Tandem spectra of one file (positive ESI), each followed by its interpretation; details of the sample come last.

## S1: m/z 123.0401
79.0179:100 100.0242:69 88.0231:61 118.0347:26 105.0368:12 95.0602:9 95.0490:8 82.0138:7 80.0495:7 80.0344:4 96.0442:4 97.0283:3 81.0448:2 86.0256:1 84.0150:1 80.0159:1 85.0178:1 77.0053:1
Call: Probably not a sample metabolite as such: magnesium adduct ion, MgC4H7N2O+. This scan alone may not settle the call. (p = 0.90). RT = 0.3 min

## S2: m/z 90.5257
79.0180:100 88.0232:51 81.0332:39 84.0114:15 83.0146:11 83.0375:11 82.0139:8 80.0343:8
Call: Unassigned. RT = 0.4 min

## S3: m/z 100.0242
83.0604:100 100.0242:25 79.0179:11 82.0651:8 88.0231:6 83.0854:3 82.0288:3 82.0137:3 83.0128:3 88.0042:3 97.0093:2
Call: Not annotated. RT = 0.4 min

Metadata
Source: Homo sapiens
Acquired on: Q Exactive
Run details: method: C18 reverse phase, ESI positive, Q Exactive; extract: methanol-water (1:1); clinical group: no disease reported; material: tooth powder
Dataset: phase2 1000 teeth
Keywords: Teeth, Stains
